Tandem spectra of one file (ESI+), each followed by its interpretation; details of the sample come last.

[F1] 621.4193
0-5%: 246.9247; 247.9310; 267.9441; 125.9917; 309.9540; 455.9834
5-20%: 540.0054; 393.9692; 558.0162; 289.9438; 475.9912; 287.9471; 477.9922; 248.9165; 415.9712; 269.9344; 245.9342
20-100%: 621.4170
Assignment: Best ion formula, uncertain: C30H62NaO11+. This ion alone may not settle the call. tR 4.9 min.

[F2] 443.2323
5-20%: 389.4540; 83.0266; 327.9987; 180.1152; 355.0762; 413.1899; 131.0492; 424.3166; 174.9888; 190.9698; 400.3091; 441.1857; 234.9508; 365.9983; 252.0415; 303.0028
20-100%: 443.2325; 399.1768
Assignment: Best ion formula, uncertain: C28H31N2O3+. tR 5.0 min.

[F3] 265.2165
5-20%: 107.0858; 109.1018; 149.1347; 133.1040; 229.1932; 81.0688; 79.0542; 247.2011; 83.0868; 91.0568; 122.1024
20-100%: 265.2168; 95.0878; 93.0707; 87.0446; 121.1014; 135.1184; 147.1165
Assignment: Composition C17H29O2+; not identified further. tR 5.4 min.

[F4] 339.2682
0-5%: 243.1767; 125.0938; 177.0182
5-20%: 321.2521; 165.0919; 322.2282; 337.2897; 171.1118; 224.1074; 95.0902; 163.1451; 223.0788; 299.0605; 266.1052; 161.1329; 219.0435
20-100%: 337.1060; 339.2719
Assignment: Best ion formula, uncertain: C24H35O+. A better scan would help confirm this. Some main peaks are unassigned, so the spectrum may be mixed. tR 5.3 min.

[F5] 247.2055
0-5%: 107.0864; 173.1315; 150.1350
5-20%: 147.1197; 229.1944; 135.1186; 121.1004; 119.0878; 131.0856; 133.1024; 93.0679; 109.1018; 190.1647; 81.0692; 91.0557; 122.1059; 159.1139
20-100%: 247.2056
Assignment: Composition C17H27O+; not identified further. tR 4.9 min.

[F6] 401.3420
0-5%: 297.2562; 163.1455; 149.1353; 177.1622; 202.1706
5-20%: 401.3387 [C27H45O2+ (precursor)]; 127.1128 [C8H15O+]; 365.3179; 366.3240; 201.1638 [C15H21+]; 135.1147; 109.1022 [C8H13+]; 215.1757; 161.1324 [C12H17+]; 255.2114 [C19H27+]; 203.1788 [C15H23+]
20-100%: 383.3310 [C27H43O+]; 384.3351
Assignment: Tentatively 24-oxocholesterol (LMST01010133), CC(C)C(=O)CCC(C)C1CCC2C3CC=C4CC(O)CCC4(C)C3CCC12C or a related isomer (C27H44O2, [M+H]+). Likely class: Steroids and steroid derivatives. tR 5.3 min.
Ranked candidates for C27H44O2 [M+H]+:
24-oxocholesterol (LMST01010133), CC(C)C(=O)CCC(C)C1CCC2C3CC=C4CC(O)CCC4(C)C3CCC12C (0.26)
none of these (0.74)

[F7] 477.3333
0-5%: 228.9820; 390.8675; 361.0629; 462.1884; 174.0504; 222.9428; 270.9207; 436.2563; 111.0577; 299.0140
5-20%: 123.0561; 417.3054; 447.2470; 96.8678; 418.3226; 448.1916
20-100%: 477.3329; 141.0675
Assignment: Best ion formula, uncertain: C27H45N2O5+. tR 5.0 min.

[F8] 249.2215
0-5%: 133.1034; 232.2125; 124.1239; 85.0662 [C5H9O+]
5-20%: 149.1322 [C11H17+]; 109.1017 [C8H13+]; 231.2105 [C17H27+]; 135.1186; 123.1191; 121.1018 [C9H13+]; 147.1197; 161.1345; 107.0853 [C8H11+]; 93.0701 [C7H9+]; 79.0527
20-100%: 249.2209 [C17H29O+ (precursor)]; 95.0860 [C7H11+]; 81.0715
Assignment: Composition C17H29O+; not identified further. A better scan would help confirm this. tR 5.1 min.
Ranked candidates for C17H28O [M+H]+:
sterol, OC1CCC2C(CCC3C4CCCC4CCC23)C1 (0.18)
CC1=CCC(C2=CCCC(C(C)(C)O)C2)C1(C)C (0.05)
C=CC(O)C1C2CCC3C2C(C)(C)CCCC31C (0.03)
CC1CCCC(C2CC3CCC2(C)C3(C)C)C1=O (0.03)
none of these (0.71)

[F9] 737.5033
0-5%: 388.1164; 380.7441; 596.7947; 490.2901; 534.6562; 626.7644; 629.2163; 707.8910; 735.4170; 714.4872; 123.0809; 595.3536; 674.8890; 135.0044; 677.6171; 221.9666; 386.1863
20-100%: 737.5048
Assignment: Best ion formula, uncertain: C36H74NaO13+. This ion alone may not settle the call. tR 5.4 min.

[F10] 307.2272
5-20%: 247.2056 [C17H27O+]; 145.1021 [C11H13+]; 173.1315
20-100%: 93.0716; 91.0541 [C7H7+]; 95.0865 [C7H11+]; 81.0704 [C6H9+]; 79.0549 [C6H7+]; 105.0704 [C8H9+]; 107.0862 [C8H11+]; 121.1018 [C9H13+]; 133.1013 [C10H13+]; 135.1175 [C10H15+]; 119.0861 [C9H11+]; 109.1013 [C8H13+]; 147.1177 [C11H15+]; 307.2235; 229.1962 [C17H25+]
Assignment: Composition C19H31O3+; not identified further. tR 5.3 min.

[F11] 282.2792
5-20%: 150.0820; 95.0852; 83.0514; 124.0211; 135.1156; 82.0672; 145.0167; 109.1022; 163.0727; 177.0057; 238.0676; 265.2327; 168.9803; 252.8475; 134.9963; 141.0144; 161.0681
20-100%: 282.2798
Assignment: Best ion formula, uncertain: C18H36NO+. tR 5.4 min.

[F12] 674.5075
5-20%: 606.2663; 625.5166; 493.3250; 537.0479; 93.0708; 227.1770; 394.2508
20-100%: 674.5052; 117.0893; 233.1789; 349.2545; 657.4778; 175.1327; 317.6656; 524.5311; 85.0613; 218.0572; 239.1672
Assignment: Best ion formula, uncertain: C33H72NO12+. A better scan would help confirm this. Some main peaks are unassigned, so the spectrum may be mixed. tR 5.2 min.

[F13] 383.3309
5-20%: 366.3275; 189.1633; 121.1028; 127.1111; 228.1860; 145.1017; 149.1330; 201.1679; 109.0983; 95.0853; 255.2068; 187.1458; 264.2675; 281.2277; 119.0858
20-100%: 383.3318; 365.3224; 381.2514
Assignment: Composition C27H43O+; not identified further. tR 5.3 min.

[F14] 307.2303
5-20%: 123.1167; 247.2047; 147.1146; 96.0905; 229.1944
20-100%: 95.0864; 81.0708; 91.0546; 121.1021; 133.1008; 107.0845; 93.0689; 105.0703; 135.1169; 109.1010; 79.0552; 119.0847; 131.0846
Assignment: By mass alone: 105.0703 C8H9+, 95.0864 C7H11+, 91.0546 C7H7+, 81.0708 C6H9+, 79.0552 C6H7+. Commonly read as 91.0546 (benzyl or tropylium), though other structures fit. Candidate ion formulas, none certain: C16H35O3S+ 0.19. tR 5.3 min.

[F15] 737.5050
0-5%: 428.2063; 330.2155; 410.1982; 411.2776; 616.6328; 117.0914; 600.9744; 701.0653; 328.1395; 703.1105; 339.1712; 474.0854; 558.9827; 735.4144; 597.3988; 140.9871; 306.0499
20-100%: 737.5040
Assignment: Best ion formula, uncertain: C36H74NaO13+. This ion alone may not settle the call. tR 5.4 min.

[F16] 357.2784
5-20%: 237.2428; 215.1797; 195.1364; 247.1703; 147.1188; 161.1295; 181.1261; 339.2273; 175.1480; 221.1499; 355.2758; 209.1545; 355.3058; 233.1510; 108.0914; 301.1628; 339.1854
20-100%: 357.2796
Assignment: Composition C24H37O2+; not identified further. A better scan would help confirm this. tR 4.9 min.

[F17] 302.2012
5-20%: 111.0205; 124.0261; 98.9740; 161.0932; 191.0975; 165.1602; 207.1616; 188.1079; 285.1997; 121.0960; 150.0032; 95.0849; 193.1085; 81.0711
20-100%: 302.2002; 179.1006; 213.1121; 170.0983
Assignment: By mass alone: 81.0711 C6H9+. tR 4.9 min.

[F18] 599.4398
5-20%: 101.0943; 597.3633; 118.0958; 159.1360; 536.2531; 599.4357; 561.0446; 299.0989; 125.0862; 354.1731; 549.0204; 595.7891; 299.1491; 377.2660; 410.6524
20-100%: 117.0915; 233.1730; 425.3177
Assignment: Composition C30H63O11+; not identified further. A better scan would help confirm this. tR 4.9 min.

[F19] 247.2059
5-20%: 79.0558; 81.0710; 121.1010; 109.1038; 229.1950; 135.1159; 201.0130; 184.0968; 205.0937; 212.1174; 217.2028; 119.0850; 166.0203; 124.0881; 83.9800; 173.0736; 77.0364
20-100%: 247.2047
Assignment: Composition C17H27O+; not identified further. tR 5.4 min.

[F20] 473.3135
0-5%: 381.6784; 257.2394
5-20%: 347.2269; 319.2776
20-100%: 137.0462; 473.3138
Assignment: Candidate ion formulas, none certain: C26H41N4O4+ 0.23. tR 5.3 min.

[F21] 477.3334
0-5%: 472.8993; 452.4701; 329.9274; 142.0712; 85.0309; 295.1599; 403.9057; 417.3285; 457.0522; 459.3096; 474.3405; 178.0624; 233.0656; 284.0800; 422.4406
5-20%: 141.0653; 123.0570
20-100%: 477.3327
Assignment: Best ion formula, uncertain: C27H45N2O5+. tR 5.0 min.

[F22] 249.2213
0-5%: 199.0876; 166.0830; 82.0740
5-20%: 135.1175 [C10H15+]; 109.1019 [C8H13+]; 231.2129 [C17H27+]; 121.1019 [C9H13+]; 105.0702 [C8H9+]; 149.1339 [C11H17+]; 91.0557 [C7H7+]; 123.1177 [C9H15+]; 175.1443; 97.0616; 133.0996; 147.1204
20-100%: 249.2202 [C17H29O+ (precursor)]; 95.0838; 81.0714 [C6H9+]
Assignment: Composition C17H29O+; not identified further. tR 5.1 min.

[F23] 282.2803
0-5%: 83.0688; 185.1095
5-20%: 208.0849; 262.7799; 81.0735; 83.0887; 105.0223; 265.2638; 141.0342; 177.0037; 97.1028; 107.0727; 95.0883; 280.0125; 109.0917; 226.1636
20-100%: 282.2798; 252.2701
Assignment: Best ion formula, uncertain: C18H36NO+. tR 5.4 min.

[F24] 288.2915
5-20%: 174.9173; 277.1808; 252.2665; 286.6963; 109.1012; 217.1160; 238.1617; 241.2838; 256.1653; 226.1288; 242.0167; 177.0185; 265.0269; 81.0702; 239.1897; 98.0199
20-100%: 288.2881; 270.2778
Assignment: By mass alone: 81.0702 C6H9+. tR 5.3 min.

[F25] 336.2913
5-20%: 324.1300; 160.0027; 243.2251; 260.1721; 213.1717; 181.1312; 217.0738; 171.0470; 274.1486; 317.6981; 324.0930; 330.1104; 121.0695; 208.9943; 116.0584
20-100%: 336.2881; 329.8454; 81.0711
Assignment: Best ion formula, uncertain: C21H38NO2+. Some main peaks are unassigned, so the spectrum may be mixed. tR 5.1 min.

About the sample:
Organism: Homo sapiens
MS platform: impact
Run details: extract: ethanol-water (9:1); material: feces; time: day 24; clinical group: healthy; method: C18 reverse phase, ESI positive, Maxis Impact HD
Study: Malawi Legume Study
